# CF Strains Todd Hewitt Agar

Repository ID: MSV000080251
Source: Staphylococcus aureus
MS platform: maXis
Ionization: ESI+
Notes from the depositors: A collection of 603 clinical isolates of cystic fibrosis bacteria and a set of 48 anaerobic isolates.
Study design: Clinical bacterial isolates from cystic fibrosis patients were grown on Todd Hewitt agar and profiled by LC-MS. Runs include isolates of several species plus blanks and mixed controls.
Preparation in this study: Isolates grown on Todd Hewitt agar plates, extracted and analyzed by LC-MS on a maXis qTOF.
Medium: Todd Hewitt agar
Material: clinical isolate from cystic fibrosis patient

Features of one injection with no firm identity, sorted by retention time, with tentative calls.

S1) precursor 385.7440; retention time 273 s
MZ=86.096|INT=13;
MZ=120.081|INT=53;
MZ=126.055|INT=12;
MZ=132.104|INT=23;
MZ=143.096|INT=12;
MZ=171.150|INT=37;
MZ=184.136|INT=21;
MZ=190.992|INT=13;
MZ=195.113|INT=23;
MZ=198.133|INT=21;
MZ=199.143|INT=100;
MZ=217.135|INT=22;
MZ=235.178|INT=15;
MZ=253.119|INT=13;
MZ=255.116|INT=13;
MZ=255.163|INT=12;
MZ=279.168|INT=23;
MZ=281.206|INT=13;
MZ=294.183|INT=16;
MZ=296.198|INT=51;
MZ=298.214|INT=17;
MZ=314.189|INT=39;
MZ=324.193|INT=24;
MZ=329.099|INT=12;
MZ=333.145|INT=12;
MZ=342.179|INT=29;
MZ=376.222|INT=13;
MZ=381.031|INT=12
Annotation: Low-mass fragments fit 120.081 C8H10N+, 86.096 C5H12N+. Commonly read as 120.081 (phenylalanine immonium), though other structures fit.

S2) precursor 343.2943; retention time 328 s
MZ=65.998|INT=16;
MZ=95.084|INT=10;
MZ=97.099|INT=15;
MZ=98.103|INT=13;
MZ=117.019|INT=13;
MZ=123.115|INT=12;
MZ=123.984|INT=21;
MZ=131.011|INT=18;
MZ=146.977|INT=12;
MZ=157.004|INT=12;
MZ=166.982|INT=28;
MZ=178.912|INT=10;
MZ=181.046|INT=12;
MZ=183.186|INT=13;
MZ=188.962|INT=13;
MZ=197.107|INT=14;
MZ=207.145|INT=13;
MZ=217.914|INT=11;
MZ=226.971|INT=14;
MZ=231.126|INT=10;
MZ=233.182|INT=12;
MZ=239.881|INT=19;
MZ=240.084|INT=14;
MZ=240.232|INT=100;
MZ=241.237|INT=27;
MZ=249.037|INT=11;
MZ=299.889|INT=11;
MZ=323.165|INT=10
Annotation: Best ion formula, uncertain: C19H39N2O3+. Some main peaks are unassigned, so the spectrum may be mixed.

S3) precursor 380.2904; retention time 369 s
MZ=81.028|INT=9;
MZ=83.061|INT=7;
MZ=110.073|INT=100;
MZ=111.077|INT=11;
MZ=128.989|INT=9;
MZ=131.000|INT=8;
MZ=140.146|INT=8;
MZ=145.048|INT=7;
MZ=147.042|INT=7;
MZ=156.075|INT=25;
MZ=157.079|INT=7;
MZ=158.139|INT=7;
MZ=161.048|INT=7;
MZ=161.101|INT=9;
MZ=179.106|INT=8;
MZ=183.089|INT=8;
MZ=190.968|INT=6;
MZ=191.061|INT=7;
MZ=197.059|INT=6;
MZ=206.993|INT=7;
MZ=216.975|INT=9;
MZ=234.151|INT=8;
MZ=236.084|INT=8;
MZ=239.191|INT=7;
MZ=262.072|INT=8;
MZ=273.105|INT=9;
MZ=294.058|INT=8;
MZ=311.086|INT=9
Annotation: [M+H]+ of C21H37N3O3; a weak lead is His-C15:0, CCCCCCCCCCCCCCC(=O)NC(Cc1ncc[nH]1)C(=O)O or something close to it. Class: Carboxylic acids and derivatives.
Chance of each structure for C21H37N3O3 [M+H]+: His-C15:0, CCCCCCCCCCCCCCC(=O)NC(Cc1ncc[nH]1)C(=O)O: 0.10 | something else: 0.90

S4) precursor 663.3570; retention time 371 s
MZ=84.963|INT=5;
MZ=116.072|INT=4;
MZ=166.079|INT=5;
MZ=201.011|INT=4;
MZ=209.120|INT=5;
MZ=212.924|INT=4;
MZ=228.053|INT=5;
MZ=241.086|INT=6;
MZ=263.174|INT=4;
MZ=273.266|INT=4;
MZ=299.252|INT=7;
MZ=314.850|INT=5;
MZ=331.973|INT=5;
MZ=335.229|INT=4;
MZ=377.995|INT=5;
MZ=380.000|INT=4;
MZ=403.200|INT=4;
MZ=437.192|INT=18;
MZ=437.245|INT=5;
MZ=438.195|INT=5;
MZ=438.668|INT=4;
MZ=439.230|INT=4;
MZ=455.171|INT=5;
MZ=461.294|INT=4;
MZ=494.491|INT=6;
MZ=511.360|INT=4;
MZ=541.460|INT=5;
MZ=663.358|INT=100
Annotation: Best ion formula, uncertain: C30H56NaO14+. Another ion of the same compound would help confirm this.

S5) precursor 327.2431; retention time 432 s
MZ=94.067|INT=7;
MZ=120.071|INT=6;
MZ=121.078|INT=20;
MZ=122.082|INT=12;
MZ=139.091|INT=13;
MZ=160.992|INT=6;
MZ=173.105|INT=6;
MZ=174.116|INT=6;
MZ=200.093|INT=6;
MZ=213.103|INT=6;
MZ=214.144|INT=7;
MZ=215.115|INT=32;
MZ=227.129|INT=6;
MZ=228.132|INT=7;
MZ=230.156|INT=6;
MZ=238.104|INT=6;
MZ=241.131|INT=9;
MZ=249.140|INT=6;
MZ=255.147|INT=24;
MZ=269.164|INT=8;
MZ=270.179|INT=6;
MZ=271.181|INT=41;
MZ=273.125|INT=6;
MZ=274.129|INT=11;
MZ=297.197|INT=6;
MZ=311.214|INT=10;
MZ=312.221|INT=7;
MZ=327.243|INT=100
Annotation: Mass differences fit C4H8 to 271.181. Best ion formula, uncertain: C21H31N2O+.

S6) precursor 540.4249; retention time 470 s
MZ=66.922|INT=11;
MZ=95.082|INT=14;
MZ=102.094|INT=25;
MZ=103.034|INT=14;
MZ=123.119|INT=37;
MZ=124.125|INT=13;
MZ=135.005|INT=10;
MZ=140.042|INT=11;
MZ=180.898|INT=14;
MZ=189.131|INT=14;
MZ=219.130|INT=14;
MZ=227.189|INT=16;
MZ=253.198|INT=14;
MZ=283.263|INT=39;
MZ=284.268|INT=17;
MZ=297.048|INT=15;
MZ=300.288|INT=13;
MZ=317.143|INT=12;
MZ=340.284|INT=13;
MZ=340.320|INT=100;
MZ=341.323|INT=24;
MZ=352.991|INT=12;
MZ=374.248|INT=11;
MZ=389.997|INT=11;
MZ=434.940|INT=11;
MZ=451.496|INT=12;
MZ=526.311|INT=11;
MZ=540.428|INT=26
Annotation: Best ion formula, uncertain: C31H58NO6+. Some main peaks are unassigned, so the spectrum may be mixed.

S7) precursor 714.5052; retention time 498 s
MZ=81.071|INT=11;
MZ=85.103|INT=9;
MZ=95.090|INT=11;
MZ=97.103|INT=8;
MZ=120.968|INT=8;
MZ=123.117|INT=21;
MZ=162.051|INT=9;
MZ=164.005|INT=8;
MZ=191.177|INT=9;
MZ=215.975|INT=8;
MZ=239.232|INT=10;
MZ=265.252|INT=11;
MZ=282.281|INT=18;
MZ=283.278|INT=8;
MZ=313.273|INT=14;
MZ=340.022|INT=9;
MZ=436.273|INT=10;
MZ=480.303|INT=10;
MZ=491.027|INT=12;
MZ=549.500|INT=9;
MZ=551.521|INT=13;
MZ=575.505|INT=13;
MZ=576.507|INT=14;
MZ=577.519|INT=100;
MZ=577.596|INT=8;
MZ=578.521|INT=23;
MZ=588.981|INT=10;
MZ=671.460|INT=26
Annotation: Best ion formula, uncertain: C39H73NO8P+. Class: Glycerophospholipids.

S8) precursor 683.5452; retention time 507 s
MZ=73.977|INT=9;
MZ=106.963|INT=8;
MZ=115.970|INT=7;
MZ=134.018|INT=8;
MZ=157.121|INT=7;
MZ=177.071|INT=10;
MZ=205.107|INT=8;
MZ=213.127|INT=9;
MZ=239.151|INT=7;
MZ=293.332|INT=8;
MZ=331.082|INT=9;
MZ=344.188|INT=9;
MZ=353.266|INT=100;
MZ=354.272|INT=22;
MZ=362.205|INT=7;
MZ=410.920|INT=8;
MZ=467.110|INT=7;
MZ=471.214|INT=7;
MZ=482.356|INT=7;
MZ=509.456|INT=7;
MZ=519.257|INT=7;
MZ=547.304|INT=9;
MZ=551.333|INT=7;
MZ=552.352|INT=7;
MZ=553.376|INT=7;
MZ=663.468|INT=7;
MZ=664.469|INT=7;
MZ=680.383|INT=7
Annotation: The ion is C38H76NaO8+. A better scan would help confirm this.
